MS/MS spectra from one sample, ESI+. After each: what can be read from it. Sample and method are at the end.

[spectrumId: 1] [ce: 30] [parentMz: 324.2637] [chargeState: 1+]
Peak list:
57.0706:9 = C4H9+
71.0864:9 = C5H11+
73.0404:3
75.0266:4
85.1019:6 = C6H13+
163.1108:6
219.1750:100 = C15H23O+
220.1784:7
223.1427:4
279.2073:6 = C16H27N2O2+ (C2H7N lost)
//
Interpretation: Tentative composition C18H34N3O2+. Eluted at 15.2 min.

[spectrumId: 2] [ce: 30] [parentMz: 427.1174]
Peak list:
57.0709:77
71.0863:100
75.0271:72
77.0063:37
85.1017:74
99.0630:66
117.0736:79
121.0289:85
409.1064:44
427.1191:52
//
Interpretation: Formula candidates: C21H24NaO6S+ (56% of fragment height); C18H23N2O8S+ (61% of fragment height). Fragments with one fitting formula: 85.1017 C6H13+, 71.0863 C5H11+. The spectrum may be mixed. Eluted at 15.2 min.

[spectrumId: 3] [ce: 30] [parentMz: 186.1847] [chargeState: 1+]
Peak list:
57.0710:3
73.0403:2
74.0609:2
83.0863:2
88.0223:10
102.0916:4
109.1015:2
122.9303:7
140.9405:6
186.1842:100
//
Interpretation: Fragments with one fitting formula: 102.0916 C5H12NO+, 83.0863 C6H11+, 74.0609 C3H8NO+. Eluted at 15.0 min.

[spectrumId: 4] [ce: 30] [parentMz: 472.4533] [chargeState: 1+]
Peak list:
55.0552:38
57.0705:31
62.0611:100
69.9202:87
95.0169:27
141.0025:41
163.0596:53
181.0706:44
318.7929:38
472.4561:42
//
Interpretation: Fragments with one fitting formula: 57.0705 C4H9+. Eluted at 15.0 min.

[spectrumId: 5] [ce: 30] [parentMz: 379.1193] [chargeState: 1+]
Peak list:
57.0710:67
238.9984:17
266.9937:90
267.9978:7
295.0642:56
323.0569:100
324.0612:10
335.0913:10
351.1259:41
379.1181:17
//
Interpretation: Neutral losses: CO to 351.1259. Eluted at 15.0 min.

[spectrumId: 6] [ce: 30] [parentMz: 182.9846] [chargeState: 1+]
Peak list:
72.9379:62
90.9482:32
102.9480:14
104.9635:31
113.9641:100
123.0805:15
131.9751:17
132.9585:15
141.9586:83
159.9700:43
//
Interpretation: Reads as inorganic or metal-containing ion. Eluted at 15.2 min.

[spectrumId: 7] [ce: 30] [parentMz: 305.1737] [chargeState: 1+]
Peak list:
69.0343:48 = C4H5O+
91.0551:14 = C7H7+
105.0706:19 = C8H9+
111.1177:36 = C8H15+
143.0849:22
157.1019:41 = C12H13+
185.1329:35 = C14H17+
199.1118:12 = C14H15O+
213.1263:100
241.1221:82
//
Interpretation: Ion formula C18H25O4+; adduct and structure open. Eluted at 15.0 min.

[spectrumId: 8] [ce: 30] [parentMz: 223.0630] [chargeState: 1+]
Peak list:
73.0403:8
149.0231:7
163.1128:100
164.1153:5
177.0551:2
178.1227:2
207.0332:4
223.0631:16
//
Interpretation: No confident match or formula. Eluted at 15.2 min.

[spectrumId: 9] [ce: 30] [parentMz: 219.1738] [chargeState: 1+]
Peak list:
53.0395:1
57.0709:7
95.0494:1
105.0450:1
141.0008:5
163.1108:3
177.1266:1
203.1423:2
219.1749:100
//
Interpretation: Ion formula C15H23O+; adduct and structure open. A better scan would help confirm this. Eluted at 15.2 min.

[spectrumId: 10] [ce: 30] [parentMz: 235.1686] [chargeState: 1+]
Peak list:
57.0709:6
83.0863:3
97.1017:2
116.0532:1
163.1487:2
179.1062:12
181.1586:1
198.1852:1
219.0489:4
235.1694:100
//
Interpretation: Neutral losses: C4H8 to 179.1062. Fragments with one fitting formula: 163.1487 C12H19+, 97.1017 C7H13+, 83.0863 C6H11+. Eluted at 15.1 min.

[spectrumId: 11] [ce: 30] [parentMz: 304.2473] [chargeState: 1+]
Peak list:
57.0709:10 = C4H9+
58.0660:9
69.0709:27 = C5H9+
91.0551:31 = C7H7+
95.0863:10 = C7H11+
109.1015:10 = C8H13+
111.1177:100 = C8H15+
199.1117:12
212.2385:32 = C14H30N+ (C2H4O4 lost)
245.1894:8
//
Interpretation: Tentative composition C16H34NO4+. Eluted at 14.9 min.

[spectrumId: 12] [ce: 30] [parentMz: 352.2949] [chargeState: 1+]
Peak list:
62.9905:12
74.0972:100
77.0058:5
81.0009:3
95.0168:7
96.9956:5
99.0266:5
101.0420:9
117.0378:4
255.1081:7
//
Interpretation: Formula candidates: C20H38N3O2+ (31% of fragment height). Fragments with one fitting formula: 74.0972 C4H12N+. Eluted at 15.2 min.

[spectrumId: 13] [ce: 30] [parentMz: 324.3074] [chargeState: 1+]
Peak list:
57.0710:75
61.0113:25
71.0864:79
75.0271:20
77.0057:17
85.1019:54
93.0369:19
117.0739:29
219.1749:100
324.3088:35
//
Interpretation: Fragments with one fitting formula: 85.1019 C6H13+, 71.0864 C5H11+. Eluted at 15.2 min.

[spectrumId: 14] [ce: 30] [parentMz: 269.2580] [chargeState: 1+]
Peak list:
57.0706:14 = C4H9+
61.0408:8
69.0708:17 = C5H9+
73.0403:76 = C2H5N2O+
83.0863:22 = C6H11+
97.1018:19 = C7H13+
133.1012:8 = C10H13+
159.1178:12
226.2541:73 = C15H32N+ (HNCO lost)
269.2590:100 = precursor
//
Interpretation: Ion C16H33N2O+, likely [M+H]+ of C16H32N2O; structure open. A better scan would help confirm this. Eluted at 15.2 min.

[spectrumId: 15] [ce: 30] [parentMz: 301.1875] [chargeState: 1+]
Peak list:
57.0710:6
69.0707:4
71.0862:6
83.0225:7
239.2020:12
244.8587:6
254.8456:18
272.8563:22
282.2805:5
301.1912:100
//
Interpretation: Tentative composition C16H26N2NaO2+. A better scan would help confirm this. Eluted at 15.2 min.

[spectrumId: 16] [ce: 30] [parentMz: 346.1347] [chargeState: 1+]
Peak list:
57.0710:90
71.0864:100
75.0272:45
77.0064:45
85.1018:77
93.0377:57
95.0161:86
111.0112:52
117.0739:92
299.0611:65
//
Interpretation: Fragments with one fitting formula: 85.1018 C6H13+, 71.0864 C5H11+. Eluted at 15.2 min.

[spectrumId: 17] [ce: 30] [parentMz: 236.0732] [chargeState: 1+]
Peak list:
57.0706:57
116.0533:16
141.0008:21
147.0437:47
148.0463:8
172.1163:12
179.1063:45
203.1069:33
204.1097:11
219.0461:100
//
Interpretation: Ion formula C12H14NO2S+; adduct and structure open. Another ion of the same compound would help confirm this. Eluted at 15.2 min.

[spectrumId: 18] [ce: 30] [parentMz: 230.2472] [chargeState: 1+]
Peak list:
57.0709:4 = C4H9+
58.0660:24 = C3H8N+
62.0610:4 = C2H8NO+
95.0862:6 = C7H11+
109.1011:5 = C8H13+
176.1522:5
188.9248:6
202.2176:7 = C12H28NO+ (C2H4 lost)
212.1647:6
230.2474:100 = precursor
//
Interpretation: Tentative composition C14H32NO+. Eluted at 15.2 min.

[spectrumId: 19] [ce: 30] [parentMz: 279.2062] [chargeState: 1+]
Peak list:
73.0403:6 = C2H5N2O+
163.1108:8
219.1749:100 = C15H23O+ (CH4N2O lost)
220.1783:6
//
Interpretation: Ion C16H27N2O2+, likely [M+H]+ of C16H26N2O2; structure open. Class: Benzene and substituted derivatives. Eluted at 15.2 min.
Ranked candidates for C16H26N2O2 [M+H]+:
  CN(Cc1cc(C(C)(C)C)c(O)c(C(C)(C)C)c1)N=O (in silico): 14%
  (3,5-ditert-butyl-4-hydroxyphenyl)methylurea, CC(C)(C)c1cc(CNC(N)=O)cc(C(C)(C)C)c1O: 11%
  none of these: 75%

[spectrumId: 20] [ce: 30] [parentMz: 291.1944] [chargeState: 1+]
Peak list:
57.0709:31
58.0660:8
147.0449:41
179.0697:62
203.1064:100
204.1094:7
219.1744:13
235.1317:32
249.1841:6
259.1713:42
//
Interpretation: Fragments with one fitting formula: 58.0660 C3H8N+. Eluted at 15.2 min.

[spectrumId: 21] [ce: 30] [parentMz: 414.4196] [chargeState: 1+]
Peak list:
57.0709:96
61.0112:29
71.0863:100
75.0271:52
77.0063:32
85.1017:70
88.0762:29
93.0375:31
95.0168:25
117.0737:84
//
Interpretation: Fragments with one fitting formula: 88.0762 C4H10NO+, 85.1017 C6H13+, 71.0863 C5H11+. Eluted at 15.0 min.

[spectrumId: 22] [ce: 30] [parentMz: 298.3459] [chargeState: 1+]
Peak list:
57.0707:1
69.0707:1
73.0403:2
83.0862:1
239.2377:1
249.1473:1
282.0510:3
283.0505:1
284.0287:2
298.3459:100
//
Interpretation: Fragments with one fitting formula: 83.0862 C6H11+, 73.0403 C2H5N2O+, 69.0707 C5H9+, 57.0707 C4H9+. Eluted at 15.2 min.

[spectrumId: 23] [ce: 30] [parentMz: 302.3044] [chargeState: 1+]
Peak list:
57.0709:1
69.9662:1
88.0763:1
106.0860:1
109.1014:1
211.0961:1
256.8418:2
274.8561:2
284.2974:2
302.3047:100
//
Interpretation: Ion formula C18H40NO2+; adduct and structure open. Eluted at 15.1 min.

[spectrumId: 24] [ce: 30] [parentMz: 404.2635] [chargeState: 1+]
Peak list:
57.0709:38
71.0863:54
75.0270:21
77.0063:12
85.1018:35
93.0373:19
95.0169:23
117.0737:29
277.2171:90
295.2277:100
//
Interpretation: Formula candidates: C20H38NO7+ (45% of fragment height). Under C20H38NO7+: peaks explained: 295.2277 C18H31O3+, 277.2171 C18H29O2+, 85.1018 C6H13+, 71.0863 C5H11+, 57.0709 C4H9+. Eluted at 15.0 min.

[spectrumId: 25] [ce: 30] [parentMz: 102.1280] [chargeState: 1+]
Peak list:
57.0709:1 = C4H9+ (C2H7N lost)
58.0660:6 = C3H8N+ (C3H8 lost)
72.0818:2 = C4H10N+ (C2H6 lost)
74.0972:14 = C4H12N+ (C2H4 lost)
102.1286:100 = precursor
//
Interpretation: Likely Triethylamine, CCN(CC)CC (C6H15N, [M+H]+). Class: Organonitrogen compounds. Eluted at 15.1 min.
Ranked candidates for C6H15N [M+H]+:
  Triethylamine, CCN(CC)CC: 78%
  none of these: 22%

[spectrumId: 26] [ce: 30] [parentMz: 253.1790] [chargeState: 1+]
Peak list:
57.0709:100 = C4H9+
69.0708:8 = C5H9+
71.0863:86 = C5H11+
81.0707:7 = C6H9+
85.1018:54 = C6H13+
95.0865:8 = C7H11+
98.9844:12
109.1013:9 = C8H13+
141.0548:17 = C7H9O3+
197.1173:41 = C11H17O3+ (C4H8 lost)
//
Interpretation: Ion C15H25O3+, likely [M+H]+ of C15H24O3; structure open. Eluted at 15.0 min.

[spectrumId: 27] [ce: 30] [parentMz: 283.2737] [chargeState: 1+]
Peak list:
57.0709:37 = C4H9+
69.0706:24 = C5H9+
71.0862:29 = C5H11+
73.0402:100 = C2H5N2O+
81.0705:23 = C6H9+
83.0862:33 = C6H11+
95.0863:33 = C7H11+
97.1015:18 = C7H13+
109.1014:29 = C8H13+
283.2744:56 = precursor
//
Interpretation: Ion C17H35N2O+, likely [M+H]+ of C17H34N2O; structure open. Eluted at 15.0 min.
Ranked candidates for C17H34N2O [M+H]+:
  [(Z)-hexadec-7-enyl]urea, CCCCCCCCC=CCCCCCCNC(N)=O: 46%
  none of these: 54%

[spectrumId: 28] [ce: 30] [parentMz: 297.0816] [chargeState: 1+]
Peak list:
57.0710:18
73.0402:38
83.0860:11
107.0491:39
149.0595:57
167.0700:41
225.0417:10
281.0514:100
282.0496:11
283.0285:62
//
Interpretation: Fragments with one fitting formula: 83.0860 C6H11+, 73.0402 C2H5N2O+. Eluted at 15.2 min.

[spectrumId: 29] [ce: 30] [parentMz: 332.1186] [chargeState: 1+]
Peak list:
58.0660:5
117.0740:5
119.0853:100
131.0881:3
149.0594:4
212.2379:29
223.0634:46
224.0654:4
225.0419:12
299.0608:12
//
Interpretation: Reads as siloxane background ion. Eluted at 15.2 min.

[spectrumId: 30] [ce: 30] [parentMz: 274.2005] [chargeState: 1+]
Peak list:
57.0705:52 = C4H9+
69.0708:49 = C5H9+
83.0862:43 = C6H11+
95.0862:87 = C7H11+
97.1017:46 = C7H13+
109.1014:96 = C8H13+
113.0968:37 = C7H13O+
123.1166:49 = C9H15+
211.2067:38
256.2104:100
//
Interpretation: Ion C14H28NO4+, likely [M+NH4]+ of C14H24O4; structure open. Eluted at 15.1 min.

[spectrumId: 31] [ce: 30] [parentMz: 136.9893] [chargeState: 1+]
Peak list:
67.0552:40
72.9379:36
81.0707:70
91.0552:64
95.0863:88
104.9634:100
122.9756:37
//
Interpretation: Likely iron adduct ion: FeC2H9O3+. Eluted at 15.1 min.

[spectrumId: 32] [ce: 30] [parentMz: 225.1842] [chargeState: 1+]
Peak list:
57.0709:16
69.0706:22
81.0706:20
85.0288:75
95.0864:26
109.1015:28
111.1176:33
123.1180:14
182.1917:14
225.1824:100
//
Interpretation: Formula candidates: C14H25O2+ (73% of fragment height). Under C14H25O2+: assigned ions: 123.1180 C9H15+, 111.1176 C8H15+, 109.1015 C8H13+, 95.0864 C7H11+, 85.0288 C4H5O2+, 81.0706 C6H9+, 69.0706 C5H9+, 57.0709 C4H9+. Eluted at 15.1 min.

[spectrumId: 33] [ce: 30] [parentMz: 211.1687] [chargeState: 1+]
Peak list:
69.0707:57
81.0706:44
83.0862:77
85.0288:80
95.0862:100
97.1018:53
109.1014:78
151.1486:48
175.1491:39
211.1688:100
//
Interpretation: Neutral losses: 2 H2O to 175.1491, C2H4O2 to 151.1486. Fragments with one fitting formula: 151.1486 C11H19+, 109.1014 C8H13+, 97.1018 C7H13+, 95.0862 C7H11+, 85.0288 C4H5O2+, 83.0862 C6H11+, 81.0706 C6H9+, 69.0707 C5H9+. Eluted at 15.1 min.

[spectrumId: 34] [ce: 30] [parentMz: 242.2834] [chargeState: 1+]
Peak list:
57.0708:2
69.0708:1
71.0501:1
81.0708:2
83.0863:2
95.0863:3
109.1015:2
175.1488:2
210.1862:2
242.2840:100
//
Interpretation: Tentative composition C16H36N+. The call may need more than this one scan. Eluted at 15.2 min.

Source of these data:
Organism: Homo sapiens
Mass spectrometer: Agilent 6545 QTOF
Sample metadata: material: breast cancer cells; genotype: KDM2B knockdown (shKDM2B); strain: MDA-MB-231; extract: 80% methanol; chromatography: Reversed phase; Agilent InfityLab Poroshell 120 SB-C18 (100 x 2.1mm, 2.7um)
Data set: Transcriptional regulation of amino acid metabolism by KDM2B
